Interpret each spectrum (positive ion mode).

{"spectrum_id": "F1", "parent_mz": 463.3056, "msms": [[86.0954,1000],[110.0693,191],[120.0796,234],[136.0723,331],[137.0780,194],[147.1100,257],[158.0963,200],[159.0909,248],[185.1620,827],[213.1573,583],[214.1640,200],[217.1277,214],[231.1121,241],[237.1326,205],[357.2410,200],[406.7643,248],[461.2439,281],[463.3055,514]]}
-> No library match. No confident formula. Low-mass fragments fit 120.0796 C8H10N+, 86.0954 C5H12N+. Commonly read as 120.0796 (phenylalanine immonium), 86.0954 (leucine or isoleucine immonium), though other structures fit. tR 187 s.

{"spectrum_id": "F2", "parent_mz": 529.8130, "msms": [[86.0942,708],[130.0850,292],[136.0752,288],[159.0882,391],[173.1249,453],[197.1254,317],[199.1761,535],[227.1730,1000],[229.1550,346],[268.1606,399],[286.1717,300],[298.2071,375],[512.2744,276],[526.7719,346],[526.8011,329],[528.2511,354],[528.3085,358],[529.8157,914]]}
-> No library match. No confident formula. Low-mass fragments fit 136.0752 C8H10NO+. Commonly read as 136.0752 (tyrosine immonium), though other structures fit. tR 198 s.

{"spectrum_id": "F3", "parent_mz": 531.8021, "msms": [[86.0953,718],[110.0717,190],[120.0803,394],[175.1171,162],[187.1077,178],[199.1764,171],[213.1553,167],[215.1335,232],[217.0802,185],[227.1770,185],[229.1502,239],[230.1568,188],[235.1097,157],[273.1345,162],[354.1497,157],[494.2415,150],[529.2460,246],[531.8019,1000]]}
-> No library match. No confident formula. Low-mass fragments fit 120.0803 C8H10N+, 86.0953 C5H12N+. Commonly read as 120.0803 (phenylalanine immonium), though other structures fit. tR 202 s.

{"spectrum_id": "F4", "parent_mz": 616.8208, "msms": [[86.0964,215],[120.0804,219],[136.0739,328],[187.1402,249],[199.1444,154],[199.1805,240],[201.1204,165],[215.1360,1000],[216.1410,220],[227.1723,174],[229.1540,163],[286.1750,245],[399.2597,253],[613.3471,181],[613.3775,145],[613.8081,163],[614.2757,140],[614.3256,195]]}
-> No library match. No confident formula. Low-mass fragments fit 120.0804 C8H10N+, 86.0964 C5H12N+. Commonly read as 120.0804 (phenylalanine immonium), 86.0964 (leucine or isoleucine immonium), though other structures fit. tR 205 s.

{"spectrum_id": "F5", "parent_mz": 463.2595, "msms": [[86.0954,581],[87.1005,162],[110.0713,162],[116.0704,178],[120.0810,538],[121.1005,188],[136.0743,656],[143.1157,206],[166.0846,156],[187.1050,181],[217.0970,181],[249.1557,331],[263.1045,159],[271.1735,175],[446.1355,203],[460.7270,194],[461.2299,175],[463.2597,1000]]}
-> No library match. No confident formula. Low-mass fragments fit 121.1005 C9H13+, 116.0704 C5H10NO2+, 86.0954 C5H12N+. Commonly read as 86.0954 (leucine or isoleucine immonium), though other structures fit. tR 213 s.

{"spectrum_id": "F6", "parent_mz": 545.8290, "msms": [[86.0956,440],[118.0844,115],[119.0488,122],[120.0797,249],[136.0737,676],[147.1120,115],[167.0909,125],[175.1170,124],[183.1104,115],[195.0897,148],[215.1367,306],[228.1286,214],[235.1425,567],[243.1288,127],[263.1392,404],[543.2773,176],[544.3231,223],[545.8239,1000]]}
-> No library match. No confident formula. Low-mass fragments fit 120.0797 C8H10N+, 118.0844 C5H12NO2+, 86.0956 C5H12N+. Commonly read as 120.0797 (phenylalanine immonium), 86.0956 (leucine or isoleucine immonium), though other structures fit. tR 215 s.

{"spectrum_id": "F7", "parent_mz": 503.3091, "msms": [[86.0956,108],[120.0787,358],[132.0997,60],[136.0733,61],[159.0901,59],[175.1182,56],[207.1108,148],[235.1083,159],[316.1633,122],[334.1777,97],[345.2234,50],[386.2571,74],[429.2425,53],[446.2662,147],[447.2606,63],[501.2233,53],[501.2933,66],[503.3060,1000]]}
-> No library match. No confident formula. Low-mass fragments fit 86.0956 C5H12N+. Commonly read as 86.0956 (leucine or isoleucine immonium), though other structures fit. tR 216 s.

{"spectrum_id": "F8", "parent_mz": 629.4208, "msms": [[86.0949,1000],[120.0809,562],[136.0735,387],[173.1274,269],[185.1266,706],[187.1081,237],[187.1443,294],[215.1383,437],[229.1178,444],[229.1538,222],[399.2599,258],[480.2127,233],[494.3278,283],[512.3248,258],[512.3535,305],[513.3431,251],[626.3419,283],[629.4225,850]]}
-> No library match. No confident formula. Low-mass fragments fit 120.0809 C8H10N+, 86.0949 C5H12N+. Commonly read as 120.0809 (phenylalanine immonium), though other structures fit. tR 228 s.

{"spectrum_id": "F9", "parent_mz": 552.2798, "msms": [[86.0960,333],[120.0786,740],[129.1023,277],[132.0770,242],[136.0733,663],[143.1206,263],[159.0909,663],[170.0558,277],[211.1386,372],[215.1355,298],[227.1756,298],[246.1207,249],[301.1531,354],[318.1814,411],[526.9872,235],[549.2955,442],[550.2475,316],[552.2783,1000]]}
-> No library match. No confident formula. Low-mass fragments fit 129.1023 C6H13N2O+, 86.0960 C5H12N+. Commonly read as 86.0960 (leucine or isoleucine immonium), though other structures fit. tR 230 s.

{"spectrum_id": "F10", "parent_mz": 471.3536, "msms": [[86.0959,696,"C5H12N+"],[120.0814,237],[129.0658,95,"C5H9N2O2+"],[129.1021,99,"C6H13N2O+"],[145.0980,150],[156.0754,206,"C6H10N3O2+"],[199.1782,658,"C11H23N2O+"],[200.1844,95],[217.1530,97,"C10H21N2O3+"],[227.1748,634,"C12H23N2O2+"],[229.1127,95],[245.1827,1000,"C12H25N2O3+"],[273.0618,97],[340.2585,401],[456.0464,105],[468.3084,664],[469.3057,142],[471.3516,921,"precursor"]]}
-> Tentative composition C24H47N4O5+. (p = 0.58). tR 233 s.

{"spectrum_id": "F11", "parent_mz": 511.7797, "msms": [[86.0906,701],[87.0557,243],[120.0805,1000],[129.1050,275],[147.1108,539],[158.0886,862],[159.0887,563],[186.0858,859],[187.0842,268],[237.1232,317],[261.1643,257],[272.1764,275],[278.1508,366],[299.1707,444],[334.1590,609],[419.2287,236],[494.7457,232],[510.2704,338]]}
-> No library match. No confident formula. Low-mass fragments fit 147.1108 C6H15N2O2+, 120.0805 C8H10N+, 87.0557 C3H7N2O+. Commonly read as 120.0805 (phenylalanine immonium), though other structures fit. tR 235 s.

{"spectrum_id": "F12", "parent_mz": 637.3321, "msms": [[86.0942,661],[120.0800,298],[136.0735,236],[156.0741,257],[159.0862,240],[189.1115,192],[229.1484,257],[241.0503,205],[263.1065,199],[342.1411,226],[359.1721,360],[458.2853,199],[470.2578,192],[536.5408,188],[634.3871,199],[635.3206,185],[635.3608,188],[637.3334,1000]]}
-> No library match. No confident formula. Low-mass fragments fit 120.0800 C8H10N+. Commonly read as 120.0800 (phenylalanine immonium), though other structures fit. tR 240 s.

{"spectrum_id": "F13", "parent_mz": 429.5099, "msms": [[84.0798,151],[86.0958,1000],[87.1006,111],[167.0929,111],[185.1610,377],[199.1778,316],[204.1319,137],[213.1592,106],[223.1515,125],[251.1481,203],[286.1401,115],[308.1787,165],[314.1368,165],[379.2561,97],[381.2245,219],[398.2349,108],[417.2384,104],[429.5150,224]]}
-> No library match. No confident formula. Low-mass fragments fit 86.0958 C5H12N+, 84.0798 C5H10N+. Commonly read as 86.0958 (leucine or isoleucine immonium), 84.0798 (lysine or pipecolate immonium), though other structures fit. tR 252 s.

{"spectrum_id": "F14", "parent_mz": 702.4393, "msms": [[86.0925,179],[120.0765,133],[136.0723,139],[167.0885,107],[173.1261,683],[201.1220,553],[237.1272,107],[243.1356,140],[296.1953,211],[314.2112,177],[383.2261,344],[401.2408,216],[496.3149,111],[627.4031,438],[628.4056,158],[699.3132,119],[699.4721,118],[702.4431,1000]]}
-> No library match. No confident formula. Losses from the precursor: C2H5NO2 to 627.4031. tR 253 s.

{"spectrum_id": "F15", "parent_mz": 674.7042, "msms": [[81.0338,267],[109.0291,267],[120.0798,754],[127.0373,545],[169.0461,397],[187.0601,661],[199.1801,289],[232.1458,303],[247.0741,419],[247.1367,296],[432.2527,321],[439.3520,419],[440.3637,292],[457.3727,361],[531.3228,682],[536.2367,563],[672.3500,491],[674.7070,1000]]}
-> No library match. No confident formula. Low-mass fragments fit 120.0798 C8H10N+, 81.0338 C5H5O+. Commonly read as 120.0798 (phenylalanine immonium), though other structures fit. tR 263 s.

{"spectrum_id": "F16", "parent_mz": 250.1406, "msms": [[93.0665,88],[96.0894,107],[130.9997,76],[132.0850,97],[136.1098,82,"C9H14N+ (loss of C3H7NaO3)"],[137.0543,85],[152.1022,126,"C7H15NNaO+ (loss of C5H6O2)"],[160.0685,123],[176.1033,283,"C9H15NNaO+ (loss of C3H6O2)"],[189.1142,226],[189.1636,107],[204.1341,947,"C11H19NNaO+ (loss of CH2O2)"],[205.1385,145],[212.1060,113],[228.1579,104],[232.1290,1000,"C12H19NNaO2+ (loss of H2O)"],[233.1478,101],[243.1342,113]]}
-> Tentative composition C12H21NNaO3+. (p = 0.59). tR 264 s.

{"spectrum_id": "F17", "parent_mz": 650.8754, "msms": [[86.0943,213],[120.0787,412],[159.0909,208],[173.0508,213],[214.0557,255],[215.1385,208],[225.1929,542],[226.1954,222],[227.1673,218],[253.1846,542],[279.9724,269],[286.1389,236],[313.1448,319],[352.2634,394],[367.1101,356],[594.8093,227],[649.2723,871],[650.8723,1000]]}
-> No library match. No confident formula. Losses from the precursor: C4H8 to 594.8093. Low-mass fragments fit 86.0943 C5H12N+. Commonly read as 86.0943 (leucine or isoleucine immonium), though other structures fit. tR 267 s.

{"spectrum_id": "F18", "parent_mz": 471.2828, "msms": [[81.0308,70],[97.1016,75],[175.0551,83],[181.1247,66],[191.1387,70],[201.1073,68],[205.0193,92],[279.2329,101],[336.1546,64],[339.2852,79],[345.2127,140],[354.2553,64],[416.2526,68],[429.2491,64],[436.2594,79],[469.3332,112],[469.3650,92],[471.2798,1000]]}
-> Tentative composition C23H45NaO6P+. Another ion of the same compound would help confirm this. tR 609 s.

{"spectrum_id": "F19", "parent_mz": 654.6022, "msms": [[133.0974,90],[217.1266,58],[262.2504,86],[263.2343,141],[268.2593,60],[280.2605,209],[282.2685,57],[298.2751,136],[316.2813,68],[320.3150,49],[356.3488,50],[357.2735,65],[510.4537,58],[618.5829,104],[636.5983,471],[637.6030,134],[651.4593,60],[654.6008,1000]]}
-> Tentative composition C40H80NO5+. This scan alone may not settle the call. tR 744 s.

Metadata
Organism: Mus musculus
Instrument: maXis
Preparation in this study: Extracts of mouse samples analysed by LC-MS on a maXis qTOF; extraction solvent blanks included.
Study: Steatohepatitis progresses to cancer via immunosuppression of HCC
Keywords: HCC, NAFLD, NASH
MassIVE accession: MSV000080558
